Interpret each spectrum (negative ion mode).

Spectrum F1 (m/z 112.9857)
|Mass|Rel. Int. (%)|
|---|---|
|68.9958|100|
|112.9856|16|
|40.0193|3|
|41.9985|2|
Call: Likely Trifluoroacetic acid, O=C(O)C(F)(F)F (C2HF3O2, [M-H]-). Class: Carboxylic acids and derivatives. Confidence 0.82. RT = 3.6 min Collision energy 77.
Structure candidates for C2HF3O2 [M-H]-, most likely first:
0.82 Trifluoroacetic acid, O=C(O)C(F)(F)F
0.18 other
Assigned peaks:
m/z 112.9856 C2F3O2- precursor
m/z 68.9958 CF3- loss of CO2

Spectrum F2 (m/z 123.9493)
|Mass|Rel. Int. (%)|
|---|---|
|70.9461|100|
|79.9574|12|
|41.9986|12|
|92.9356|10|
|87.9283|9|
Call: Reads as inorganic or metal-containing ion. Confidence 0.80. RT = 3.6 min Collision energy 77.

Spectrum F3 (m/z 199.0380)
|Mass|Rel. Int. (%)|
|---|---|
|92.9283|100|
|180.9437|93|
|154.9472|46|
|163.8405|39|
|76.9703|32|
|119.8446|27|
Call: Reads as inorganic or metal-containing ion. Confidence 0.80. RT = 3.5 min Collision energy 77.

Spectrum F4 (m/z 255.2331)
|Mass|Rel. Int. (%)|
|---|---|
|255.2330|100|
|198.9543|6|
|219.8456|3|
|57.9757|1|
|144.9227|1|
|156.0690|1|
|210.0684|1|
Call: Best ion formula, uncertain: C16H31O2-. A better scan would help confirm this. RT = 3.5 min Collision energy 77.

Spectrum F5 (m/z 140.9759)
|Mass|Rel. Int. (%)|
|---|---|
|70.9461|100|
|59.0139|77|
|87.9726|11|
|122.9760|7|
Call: Reads as inorganic or metal-containing ion. A better scan would help confirm this. Confidence 0.78. RT = 3.6 min Collision energy 77.

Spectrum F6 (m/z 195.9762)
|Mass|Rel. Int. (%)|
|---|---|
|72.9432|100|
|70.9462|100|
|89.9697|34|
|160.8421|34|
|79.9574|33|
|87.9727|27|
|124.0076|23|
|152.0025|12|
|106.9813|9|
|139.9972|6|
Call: Reads as inorganic or metal-containing ion. Confidence 0.80. RT = 3.6 min Collision energy 77.

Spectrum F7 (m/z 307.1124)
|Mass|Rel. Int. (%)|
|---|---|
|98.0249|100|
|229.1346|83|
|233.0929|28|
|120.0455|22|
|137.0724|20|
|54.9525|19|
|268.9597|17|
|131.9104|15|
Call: Composition C15H19N2O3S-; not identified further. A better scan would help confirm this. Confidence 0.91. RT = 3.6 min Collision energy 77.
Assigned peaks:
m/z 233.0929 C12H13N2O3- loss of C3H6S
m/z 229.1346 C14H17N2O- loss of CH2O2S
m/z 137.0724 C7H9N2O-
m/z 120.0455 C7H6NO-
m/z 98.0249 C4H4NO2-

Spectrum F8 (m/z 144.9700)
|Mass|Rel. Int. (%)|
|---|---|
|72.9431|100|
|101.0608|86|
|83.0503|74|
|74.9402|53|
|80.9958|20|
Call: Reads as inorganic or metal-containing ion. A better scan would help confirm this. Confidence 0.78. RT = 3.6 min Collision energy 77.

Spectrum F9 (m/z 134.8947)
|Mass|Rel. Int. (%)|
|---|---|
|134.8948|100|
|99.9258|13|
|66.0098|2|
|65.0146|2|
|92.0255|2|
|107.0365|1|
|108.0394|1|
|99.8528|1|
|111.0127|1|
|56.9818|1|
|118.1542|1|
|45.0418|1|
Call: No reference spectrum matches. No formula scored well. The spectrum may be mixed. RT = 3.5 min Collision energy 77.

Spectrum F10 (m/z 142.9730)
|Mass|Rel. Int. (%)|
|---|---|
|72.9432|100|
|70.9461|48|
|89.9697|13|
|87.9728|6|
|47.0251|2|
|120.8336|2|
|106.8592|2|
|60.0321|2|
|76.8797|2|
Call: Reads as inorganic or metal-containing ion. Confidence 0.80. RT = 3.6 min Collision energy 77.

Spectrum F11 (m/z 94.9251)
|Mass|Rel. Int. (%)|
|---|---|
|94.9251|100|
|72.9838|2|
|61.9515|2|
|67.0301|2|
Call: Reads as inorganic or metal-containing ion. A better scan would help confirm this. Confidence 0.78. RT = 3.6 min Collision energy 77.

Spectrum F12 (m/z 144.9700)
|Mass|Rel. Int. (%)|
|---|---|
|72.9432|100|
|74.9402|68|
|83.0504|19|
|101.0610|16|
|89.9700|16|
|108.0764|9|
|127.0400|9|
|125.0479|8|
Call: Reads as inorganic or metal-containing ion. Confidence 0.80. RT = 3.5 min Collision energy 77.

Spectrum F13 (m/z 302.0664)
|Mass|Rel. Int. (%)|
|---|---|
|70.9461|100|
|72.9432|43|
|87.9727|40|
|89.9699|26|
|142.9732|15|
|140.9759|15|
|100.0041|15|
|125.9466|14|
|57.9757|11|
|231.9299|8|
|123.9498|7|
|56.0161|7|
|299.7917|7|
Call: Reads as inorganic or metal-containing ion. Confidence 0.80. RT = 3.6 min Collision energy 77.

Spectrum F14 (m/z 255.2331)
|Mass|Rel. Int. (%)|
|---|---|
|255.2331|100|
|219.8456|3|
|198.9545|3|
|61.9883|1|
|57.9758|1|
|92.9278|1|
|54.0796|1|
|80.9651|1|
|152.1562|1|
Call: Best ion formula, uncertain: C16H31O2-. RT = 3.6 min Collision energy 77.

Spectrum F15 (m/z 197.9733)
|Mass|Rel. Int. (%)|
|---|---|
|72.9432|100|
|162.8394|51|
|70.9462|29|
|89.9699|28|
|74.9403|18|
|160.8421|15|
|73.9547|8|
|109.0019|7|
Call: Reads as inorganic or metal-containing ion. Confidence 0.80. RT = 3.6 min Collision energy 77.

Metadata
Sample origin: Mus musculus
Acquired on: Thermo orbitrap exploris 240
Preparation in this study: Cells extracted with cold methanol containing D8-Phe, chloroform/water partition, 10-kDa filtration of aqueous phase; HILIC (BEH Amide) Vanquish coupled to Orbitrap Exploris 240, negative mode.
Genotype: MBC knockout
Treatment: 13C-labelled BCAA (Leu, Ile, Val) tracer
Time: 6 h
Material: differentiated brown adipocytes
Sample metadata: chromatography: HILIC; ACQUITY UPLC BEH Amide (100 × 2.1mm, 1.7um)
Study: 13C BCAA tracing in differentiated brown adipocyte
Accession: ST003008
